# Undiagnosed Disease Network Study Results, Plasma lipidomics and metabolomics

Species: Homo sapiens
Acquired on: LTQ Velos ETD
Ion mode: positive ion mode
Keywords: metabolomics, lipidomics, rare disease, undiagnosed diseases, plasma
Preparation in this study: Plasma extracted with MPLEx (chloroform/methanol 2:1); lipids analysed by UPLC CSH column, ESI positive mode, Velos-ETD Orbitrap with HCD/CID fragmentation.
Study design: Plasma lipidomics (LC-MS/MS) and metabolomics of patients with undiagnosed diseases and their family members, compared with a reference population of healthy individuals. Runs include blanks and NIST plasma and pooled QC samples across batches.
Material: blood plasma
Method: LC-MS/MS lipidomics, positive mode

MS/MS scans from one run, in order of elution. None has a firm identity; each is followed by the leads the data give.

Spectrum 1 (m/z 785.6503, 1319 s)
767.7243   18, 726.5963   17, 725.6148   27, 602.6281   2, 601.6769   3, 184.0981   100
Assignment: Tentative composition C45H90N2O6P+. This scan alone may not settle the call.

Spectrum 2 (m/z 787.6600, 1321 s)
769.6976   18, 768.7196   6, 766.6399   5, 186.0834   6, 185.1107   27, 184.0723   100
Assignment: A weak lead: SM 40:2;O2, C45H89N2O6P, [M+H]+. The selected precursor is its M+2 isotope peak.

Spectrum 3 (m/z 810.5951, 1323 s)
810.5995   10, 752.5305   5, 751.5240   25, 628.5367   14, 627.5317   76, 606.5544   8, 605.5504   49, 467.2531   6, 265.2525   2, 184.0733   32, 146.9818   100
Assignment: Ion formula C44H86NNaO8P+; adduct and structure open. This scan alone may not settle the call.
Peak assignments: 810.5995: precursor; 751.5240: C41H77NaO8P+ loss of C3H9N; 605.5504: C39H73O4+; 467.2531: C23H41NaO6P+; 146.9818: C2H5NaO4P+

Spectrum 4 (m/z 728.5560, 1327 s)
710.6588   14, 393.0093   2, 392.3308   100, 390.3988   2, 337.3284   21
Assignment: Tentative composition C41H79NO7P+. Class: Glycerophospholipids. This scan alone may not settle the call.
Peak assignments: 392.3308: C28H42N+

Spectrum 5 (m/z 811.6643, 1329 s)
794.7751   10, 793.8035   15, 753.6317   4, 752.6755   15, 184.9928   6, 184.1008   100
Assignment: Likely the lipid SM 42:3;O2 (C47H91N2O6P, [M+H]+). This scan alone may not settle the call.

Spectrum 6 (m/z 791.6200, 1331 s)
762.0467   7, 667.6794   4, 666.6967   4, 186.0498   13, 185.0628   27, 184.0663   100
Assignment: Tentative composition C47H84NO8+. The selected precursor is its M+1 isotope peak.

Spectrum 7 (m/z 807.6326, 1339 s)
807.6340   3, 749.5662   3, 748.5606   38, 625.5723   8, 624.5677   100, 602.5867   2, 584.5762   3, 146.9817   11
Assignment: A weak lead: SM 40:2;O2, C45H89N2O6P, [M+Na]+.
Peak assignments: 807.6340: precursor; 748.5606: C42H80NNaO6P+ loss of C3H9N; 624.5677: C40H75NNaO2+; 146.9817: C2H5NaO4P+

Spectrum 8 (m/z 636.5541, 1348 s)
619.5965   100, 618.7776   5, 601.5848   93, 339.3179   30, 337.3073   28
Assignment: Reads as inorganic or metal-containing ion.

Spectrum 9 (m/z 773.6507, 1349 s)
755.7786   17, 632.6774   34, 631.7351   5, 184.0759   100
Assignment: Likely the lipid SM 39:1;O2 (C44H89N2O6P, [M+H]+). This scan alone may not settle the call.
Peak assignments: 184.0759: C12H10NO+

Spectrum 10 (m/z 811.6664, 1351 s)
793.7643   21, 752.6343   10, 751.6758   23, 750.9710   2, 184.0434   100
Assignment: A weak lead: SM 42:3;O2, C47H91N2O6P, [M+H]+. This scan alone may not settle the call.

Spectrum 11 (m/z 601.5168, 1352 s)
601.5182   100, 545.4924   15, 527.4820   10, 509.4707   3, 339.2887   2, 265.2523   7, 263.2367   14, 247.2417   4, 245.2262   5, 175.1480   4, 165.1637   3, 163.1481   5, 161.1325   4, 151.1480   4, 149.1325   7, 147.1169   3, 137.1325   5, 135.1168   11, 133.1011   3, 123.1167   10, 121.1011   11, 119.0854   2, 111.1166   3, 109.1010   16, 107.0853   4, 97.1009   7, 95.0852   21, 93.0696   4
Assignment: Tentative composition C39H69O4+.
Peak assignments: 601.5182: precursor; 545.4924: C36H65O3+ loss of C3H4O; 527.4820: C36H63O2+ loss of C3H6O2; 509.4707: C36H61O+ loss of C3H8O3; 339.2887: C21H39O3+; 265.2523: C18H33O+; 263.2367: C18H31O+; 247.2417: C18H31+; 245.2262: C18H29+; 175.1480: C13H19+; 165.1637: C12H21+; 163.1481: C12H19+; 161.1325: C12H17+; 151.1480: C11H19+; 149.1325: C11H17+; 147.1169: C11H15+; 137.1325: C10H17+; 135.1168: C10H15+; 133.1011: C10H13+; 123.1167: C9H15+; 121.1011: C9H13+; 119.0854: C9H11+; 111.1166: C8H15+; 109.1010: C8H13+; 107.0853: C8H11+; 97.1009: C7H13+; 95.0852: C7H11+; 93.0696: C7H9+

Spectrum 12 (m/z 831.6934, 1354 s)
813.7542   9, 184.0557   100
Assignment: Tentative composition C47H96N2O7P+. This scan alone may not settle the call. Some main peaks are unassigned, so the spectrum may be mixed.

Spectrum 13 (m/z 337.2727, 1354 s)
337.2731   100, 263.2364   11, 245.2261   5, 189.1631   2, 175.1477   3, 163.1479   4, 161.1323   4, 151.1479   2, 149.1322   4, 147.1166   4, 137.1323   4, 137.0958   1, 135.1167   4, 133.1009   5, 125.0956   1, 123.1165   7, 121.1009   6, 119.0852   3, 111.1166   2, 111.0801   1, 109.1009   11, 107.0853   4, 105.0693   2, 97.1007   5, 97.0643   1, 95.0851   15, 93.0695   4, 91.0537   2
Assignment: A weak lead: MG 18:2, C21H38O4, [M+H-H2O]+.
Peak assignments: 337.2731: precursor; 263.2364: C18H31O+ loss of C3H6O2; 245.2261: C18H29+ loss of C3H8O3; 189.1631: C14H21+; 175.1477: C13H19+; 163.1479: C12H19+; 161.1323: C12H17+; 151.1479: C11H19+; 149.1322: C11H17+; 147.1166: C11H15+; 137.1323: C10H17+; 137.0958: C9H13O+; 135.1167: C10H15+; 133.1009: C10H13+; 125.0956: C8H13O+; 123.1165: C9H15+; 121.1009: C9H13+; 119.0852: C9H11+; 111.1166: C8H15+; 111.0801: C7H11O+; 109.1009: C8H13+; 107.0853: C8H11+; 105.0693: C8H9+; 97.1007: C7H13+; 97.0643: C6H9O+; 95.0851: C7H11+; 93.0695: C7H9+; 91.0537: C7H7+

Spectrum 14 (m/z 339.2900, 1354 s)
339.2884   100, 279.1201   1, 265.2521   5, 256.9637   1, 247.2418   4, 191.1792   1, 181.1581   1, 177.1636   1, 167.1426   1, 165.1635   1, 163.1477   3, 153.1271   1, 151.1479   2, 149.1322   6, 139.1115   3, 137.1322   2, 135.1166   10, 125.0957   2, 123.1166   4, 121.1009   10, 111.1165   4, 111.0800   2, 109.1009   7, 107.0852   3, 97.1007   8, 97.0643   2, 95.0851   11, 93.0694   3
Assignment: Ion C21H39O3+, likely [M+H-H2O]+ of C21H40O4; structure open.
Peak assignments: 339.2884: precursor; 265.2521: C18H33O+ loss of C3H6O2; 247.2418: C18H31+ loss of C3H8O3; 191.1792: C14H23+; 181.1581: C12H21O+; 177.1636: C13H21+; 167.1426: C11H19O+; 165.1635: C12H21+; 163.1477: C12H19+; 153.1271: C10H17O+; 151.1479: C11H19+; 149.1322: C11H17+; 139.1115: C9H15O+; 137.1322: C10H17+; 135.1166: C10H15+; 125.0957: C8H13O+; 123.1166: C9H15+; 121.1009: C9H13+; 111.1165: C8H15+; 111.0800: C7H11O+; 109.1009: C8H13+; 107.0852: C8H11+; 97.1007: C7H13+; 97.0643: C6H9O+; 95.0851: C7H11+; 93.0694: C7H9+

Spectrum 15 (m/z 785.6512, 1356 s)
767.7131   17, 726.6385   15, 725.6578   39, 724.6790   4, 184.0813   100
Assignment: Tentative composition C45H90N2O6P+.
